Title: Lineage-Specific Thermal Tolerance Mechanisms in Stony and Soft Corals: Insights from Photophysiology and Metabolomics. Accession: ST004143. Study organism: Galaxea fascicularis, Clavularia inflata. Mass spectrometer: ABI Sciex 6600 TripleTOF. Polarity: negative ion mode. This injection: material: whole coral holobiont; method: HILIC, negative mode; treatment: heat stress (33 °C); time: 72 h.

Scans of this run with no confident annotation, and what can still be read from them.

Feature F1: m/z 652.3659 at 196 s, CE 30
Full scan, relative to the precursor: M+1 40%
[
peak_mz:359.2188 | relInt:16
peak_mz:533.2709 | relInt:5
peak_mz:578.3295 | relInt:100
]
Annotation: Ion formula probably C34H54NO11-. (p = 0.57).
Assigned peaks: 359.2188: C22H31O4-; 533.2709: C29H41O9- (loss of C5H13NO2); 578.3295: C31H48NO9- (loss of C3H6O2)

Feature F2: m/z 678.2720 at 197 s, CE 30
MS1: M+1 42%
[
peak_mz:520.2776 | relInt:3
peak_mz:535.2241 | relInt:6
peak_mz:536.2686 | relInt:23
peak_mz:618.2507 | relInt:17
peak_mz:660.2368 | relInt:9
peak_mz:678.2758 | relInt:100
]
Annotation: Precursor loses C2H4O2 to 618.2507. Candidate ion formulas, none certain: C26H49NO17P- (score 0.38, explains 100%); C33H44NO14- (score 0.11, explains 100%).

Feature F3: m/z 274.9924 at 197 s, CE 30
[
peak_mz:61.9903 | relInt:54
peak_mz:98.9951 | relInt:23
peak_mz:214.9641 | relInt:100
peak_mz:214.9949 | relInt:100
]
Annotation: Reads as inorganic or metal-containing ion. A better scan would help confirm this. (p = 0.78) The spectrum may be mixed.

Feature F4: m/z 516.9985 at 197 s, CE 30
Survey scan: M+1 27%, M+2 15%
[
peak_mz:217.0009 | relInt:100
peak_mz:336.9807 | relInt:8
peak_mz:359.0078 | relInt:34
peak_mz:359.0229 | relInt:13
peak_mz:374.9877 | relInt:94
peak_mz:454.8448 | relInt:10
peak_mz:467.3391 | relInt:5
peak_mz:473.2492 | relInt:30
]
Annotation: Reads as metal adduct ion. (p = 0.51)

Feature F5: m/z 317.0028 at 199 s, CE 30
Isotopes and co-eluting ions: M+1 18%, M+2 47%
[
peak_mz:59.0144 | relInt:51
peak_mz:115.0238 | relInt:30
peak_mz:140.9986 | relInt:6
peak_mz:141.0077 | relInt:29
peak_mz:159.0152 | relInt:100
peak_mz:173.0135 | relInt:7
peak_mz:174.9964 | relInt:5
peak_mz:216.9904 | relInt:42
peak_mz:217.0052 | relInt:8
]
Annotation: Fragments with one fitting formula: 59.0144 C2H3O2-. Candidate ion formulas, none certain: C11H7F2N2O5S- (score 0.61, explains 100%); C11H4F3N2O6- (score 0.30, explains 100%). Top candidate: [M-H]- of C11H8F2N2O5S.

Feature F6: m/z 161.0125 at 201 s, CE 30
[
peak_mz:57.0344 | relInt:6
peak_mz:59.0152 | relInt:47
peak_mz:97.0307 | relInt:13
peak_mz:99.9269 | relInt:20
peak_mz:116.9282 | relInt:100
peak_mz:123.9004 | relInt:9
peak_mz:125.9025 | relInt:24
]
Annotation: Reads as inorganic or metal-containing ion. (p = 0.80) The spectrum may be mixed.

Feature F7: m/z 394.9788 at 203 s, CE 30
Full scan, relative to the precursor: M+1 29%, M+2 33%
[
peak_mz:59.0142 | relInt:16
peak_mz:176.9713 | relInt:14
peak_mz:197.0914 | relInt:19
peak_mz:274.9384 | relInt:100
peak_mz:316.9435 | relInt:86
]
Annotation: Reads as inorganic or metal-containing ion. A better scan would help confirm this. (p = 0.78)

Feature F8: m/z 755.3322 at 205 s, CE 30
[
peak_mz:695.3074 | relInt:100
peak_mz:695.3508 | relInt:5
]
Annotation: No annotation.

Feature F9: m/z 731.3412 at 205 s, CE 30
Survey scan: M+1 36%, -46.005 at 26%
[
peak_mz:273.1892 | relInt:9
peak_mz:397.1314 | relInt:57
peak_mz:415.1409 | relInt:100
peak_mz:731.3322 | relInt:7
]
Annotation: Ion formula probably C35H55O16-. (p = 0.65).
Assigned peaks: 415.1409: C15H27O13-

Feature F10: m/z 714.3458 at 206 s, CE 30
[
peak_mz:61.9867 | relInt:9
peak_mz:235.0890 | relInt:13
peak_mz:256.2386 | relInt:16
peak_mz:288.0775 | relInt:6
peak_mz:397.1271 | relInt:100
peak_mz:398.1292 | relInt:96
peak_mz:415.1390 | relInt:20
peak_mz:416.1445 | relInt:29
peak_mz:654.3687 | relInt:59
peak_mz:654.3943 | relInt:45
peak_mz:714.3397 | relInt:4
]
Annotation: Candidate ion formulas, none certain: C38H52NO12- (score 0.36, explains 83%). The spectrum may be mixed.

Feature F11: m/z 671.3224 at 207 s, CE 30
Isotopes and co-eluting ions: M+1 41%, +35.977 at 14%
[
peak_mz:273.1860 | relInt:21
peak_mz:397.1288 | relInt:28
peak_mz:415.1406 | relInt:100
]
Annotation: Candidate ion formulas, none certain: C40H47O9- (score 0.17, explains 94%).

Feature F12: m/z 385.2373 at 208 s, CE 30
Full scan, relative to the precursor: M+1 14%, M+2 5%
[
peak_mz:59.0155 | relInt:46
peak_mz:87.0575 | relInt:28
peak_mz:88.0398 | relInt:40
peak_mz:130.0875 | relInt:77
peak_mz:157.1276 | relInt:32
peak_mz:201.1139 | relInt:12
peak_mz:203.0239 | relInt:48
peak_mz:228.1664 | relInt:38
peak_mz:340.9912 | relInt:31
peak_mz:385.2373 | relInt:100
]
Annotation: Fragments with one fitting formula: 88.0398 C3H6NO2-, 87.0575 C3H7N2O-.

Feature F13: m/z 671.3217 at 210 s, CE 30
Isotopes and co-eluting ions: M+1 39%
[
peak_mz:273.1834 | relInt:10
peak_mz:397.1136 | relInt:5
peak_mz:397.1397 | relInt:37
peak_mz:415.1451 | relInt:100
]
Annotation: Ion formula probably C33H51O14-.
Assigned peaks: 273.1834: C18H25O2-; 397.1136: C18H21O10-; 415.1451: C15H27O13-

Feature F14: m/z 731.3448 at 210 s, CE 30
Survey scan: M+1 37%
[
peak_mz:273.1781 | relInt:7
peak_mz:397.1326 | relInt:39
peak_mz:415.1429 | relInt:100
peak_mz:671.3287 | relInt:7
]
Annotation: Ion formula probably C35H55O16-.
Assigned peaks: 397.1326: C15H25O12-; 415.1429: C15H27O13-; 671.3287: C33H51O14- (loss of C2H4O2)

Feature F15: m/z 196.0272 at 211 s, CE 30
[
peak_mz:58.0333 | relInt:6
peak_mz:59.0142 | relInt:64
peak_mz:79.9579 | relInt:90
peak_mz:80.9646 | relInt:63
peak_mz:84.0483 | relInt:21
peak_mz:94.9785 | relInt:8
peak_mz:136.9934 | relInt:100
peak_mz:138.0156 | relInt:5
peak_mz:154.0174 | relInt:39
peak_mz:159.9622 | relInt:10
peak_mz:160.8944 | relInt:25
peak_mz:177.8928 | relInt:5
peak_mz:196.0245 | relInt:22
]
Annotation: Precursor loses C2H2O to 154.0174. Fragments with one fitting formula: 59.0142 C2H3O2-.

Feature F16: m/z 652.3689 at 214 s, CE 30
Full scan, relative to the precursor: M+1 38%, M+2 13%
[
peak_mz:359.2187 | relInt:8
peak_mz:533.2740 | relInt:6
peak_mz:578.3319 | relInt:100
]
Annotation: Ion formula probably C34H54NO11-. (p = 0.57).
Assigned peaks: 359.2187: C22H31O4-; 533.2740: C29H41O9- (loss of C5H13NO2); 578.3319: C31H48NO9- (loss of C3H6O2)

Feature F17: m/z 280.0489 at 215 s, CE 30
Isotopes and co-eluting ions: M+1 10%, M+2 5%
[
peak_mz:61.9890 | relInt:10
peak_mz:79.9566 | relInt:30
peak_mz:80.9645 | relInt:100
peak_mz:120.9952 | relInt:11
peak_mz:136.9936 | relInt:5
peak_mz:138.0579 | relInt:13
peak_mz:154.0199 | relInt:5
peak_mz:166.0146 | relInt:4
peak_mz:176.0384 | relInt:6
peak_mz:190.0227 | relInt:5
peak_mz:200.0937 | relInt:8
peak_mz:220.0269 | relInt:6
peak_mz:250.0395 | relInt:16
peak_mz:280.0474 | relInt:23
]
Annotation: Composition C15H7FN3O2-; not identified further. May be an in-source fragment. Much of the strong signal is not assigned to this ion.

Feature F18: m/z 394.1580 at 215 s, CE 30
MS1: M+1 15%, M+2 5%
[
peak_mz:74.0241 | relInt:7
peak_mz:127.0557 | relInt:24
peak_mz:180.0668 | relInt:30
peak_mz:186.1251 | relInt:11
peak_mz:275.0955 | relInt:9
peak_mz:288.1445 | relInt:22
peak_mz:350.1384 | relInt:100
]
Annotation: Likely formula C18H25N3O7 ([M-H]-, ion C18H24N3O7-). A better scan would help confirm this. (p = 0.91).
Assigned peaks: 74.0241: C2H4NO2-; 127.0557: C10H7-; 180.0668: C9H10NO3-; 186.1251: C8H16N3O2-; 350.1384: C16H20N3O6- (loss of C2H4O)
Ranked candidates for C18H25N3O7 [M-H]-: Glu-Phe-Thr, CC(O)C(NC(=O)C(Cc1ccccc1)NC(=O)C(N)CCC(=O)O)C(=O)O: 18%; something else: 82%

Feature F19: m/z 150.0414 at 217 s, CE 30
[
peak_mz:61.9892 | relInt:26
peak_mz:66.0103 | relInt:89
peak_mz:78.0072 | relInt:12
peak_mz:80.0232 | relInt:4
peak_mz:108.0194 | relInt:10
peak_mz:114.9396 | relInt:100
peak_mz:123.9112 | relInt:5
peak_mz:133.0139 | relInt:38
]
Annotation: Composition C5H4N5O-; not identified further. A better scan would help confirm this.

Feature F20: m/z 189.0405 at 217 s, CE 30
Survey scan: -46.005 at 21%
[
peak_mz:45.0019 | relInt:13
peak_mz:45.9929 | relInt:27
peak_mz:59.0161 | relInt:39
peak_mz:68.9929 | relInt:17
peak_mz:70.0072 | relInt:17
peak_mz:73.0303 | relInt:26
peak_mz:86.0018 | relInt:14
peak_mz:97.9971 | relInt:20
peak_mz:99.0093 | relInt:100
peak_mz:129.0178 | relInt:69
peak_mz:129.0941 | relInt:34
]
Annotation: Ion formula probably C7H9O6-. (p = 0.68).
Assigned peaks: 73.0303: C3H5O2- (loss of C4H4O4); 99.0093: C4H3O3- (loss of C3H6O3); 129.0178: C5H5O4- (loss of C2H4O2)

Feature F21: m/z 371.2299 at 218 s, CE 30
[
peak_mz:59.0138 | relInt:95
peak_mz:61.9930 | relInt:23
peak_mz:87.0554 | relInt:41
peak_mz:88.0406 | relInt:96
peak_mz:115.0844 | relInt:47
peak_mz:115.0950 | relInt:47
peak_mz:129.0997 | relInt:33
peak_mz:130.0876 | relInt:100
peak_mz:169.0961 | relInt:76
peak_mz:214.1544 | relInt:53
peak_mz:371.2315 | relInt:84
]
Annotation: Fragments with one fitting formula: 88.0406 C3H6NO2-, 87.0554 C3H7N2O-, 59.0138 C2H3O2-.

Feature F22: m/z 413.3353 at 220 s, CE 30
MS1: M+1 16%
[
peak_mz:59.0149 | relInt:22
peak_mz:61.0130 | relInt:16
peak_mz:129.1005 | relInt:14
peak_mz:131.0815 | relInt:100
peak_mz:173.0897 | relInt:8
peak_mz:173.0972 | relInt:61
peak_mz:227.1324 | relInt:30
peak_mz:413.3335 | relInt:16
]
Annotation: Candidate ion formulas, none certain: C23H45N2O4- (score 0.51, explains 73%). Top candidate: [M-H]- of C23H46N2O4. If C23H45N2O4-: assigned ions: 173.0972 C12H13O-, 131.0815 C5H11N2O2-, 59.0149 C2H3O2-.

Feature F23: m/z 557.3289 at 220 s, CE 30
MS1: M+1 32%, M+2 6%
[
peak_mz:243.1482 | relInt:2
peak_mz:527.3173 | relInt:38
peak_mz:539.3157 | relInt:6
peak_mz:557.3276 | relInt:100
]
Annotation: Likely formula C25H46N6O8 ([M-H]-, ion C25H45N6O8-). (p = 0.80).
Assigned peaks: 527.3173: C24H43N6O7- (loss of CH2O); 539.3157: C25H43N6O7- (loss of H2O); 557.3276: C25H45N6O8- (precursor)

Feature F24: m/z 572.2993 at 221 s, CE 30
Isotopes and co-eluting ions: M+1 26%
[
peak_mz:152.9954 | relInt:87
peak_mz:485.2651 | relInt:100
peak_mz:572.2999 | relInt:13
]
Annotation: Tentatively the lipid LPS 22:4 (C28H48NO9P, [M-H]-). (p = 0.55).
Assigned peaks: 152.9954: C3H6O5P-; 485.2651: C25H42O7P- (loss of C3H5NO2); 572.2999: C28H47NO9P- (precursor)

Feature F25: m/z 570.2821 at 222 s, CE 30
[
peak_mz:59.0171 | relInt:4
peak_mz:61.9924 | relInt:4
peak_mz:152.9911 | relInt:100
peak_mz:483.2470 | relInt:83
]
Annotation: Composition C28H45NO9P-; not identified further.

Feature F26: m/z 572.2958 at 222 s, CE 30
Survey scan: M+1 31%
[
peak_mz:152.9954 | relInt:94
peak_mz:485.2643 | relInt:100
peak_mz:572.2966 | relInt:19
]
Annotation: Tentatively the lipid LPS 22:4 (C28H48NO9P, [M-H]-). (p = 0.55).
Assigned peaks: 152.9954: C3H6O5P-; 485.2643: C25H42O7P- (loss of C3H5NO2); 572.2966: C28H47NO9P- (precursor)

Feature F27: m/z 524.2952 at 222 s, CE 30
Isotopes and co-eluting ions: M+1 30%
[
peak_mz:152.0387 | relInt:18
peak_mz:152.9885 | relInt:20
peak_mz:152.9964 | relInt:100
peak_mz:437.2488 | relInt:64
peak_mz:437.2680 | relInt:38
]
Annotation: Probably LPS 18:0, C24H48NO9P, as [M-H]-. (p = 0.71).
Assigned peaks: 152.9964: C3H6O5P-; 437.2680: C21H42O7P- (loss of C3H5NO2)

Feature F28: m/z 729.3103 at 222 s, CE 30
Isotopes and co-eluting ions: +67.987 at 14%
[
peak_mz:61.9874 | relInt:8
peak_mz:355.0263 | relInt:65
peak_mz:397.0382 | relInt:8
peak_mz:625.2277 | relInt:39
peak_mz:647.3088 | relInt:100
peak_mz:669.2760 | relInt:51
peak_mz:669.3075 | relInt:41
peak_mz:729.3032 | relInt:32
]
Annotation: Candidate ion formulas, none certain: C39H45N4O10- (score 0.31, explains 100%).

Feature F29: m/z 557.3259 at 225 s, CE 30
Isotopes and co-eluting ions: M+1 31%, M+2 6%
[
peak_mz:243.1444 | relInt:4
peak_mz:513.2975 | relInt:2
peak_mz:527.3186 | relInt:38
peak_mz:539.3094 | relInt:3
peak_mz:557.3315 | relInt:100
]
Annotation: Likely formula C25H46N6O8 ([M-H]-, ion C25H45N6O8-). (p = 0.78).
Assigned peaks: 243.1444: C10H19N4O3-; 527.3186: C24H43N6O7- (loss of CH2O); 557.3315: C25H45N6O8- (precursor)
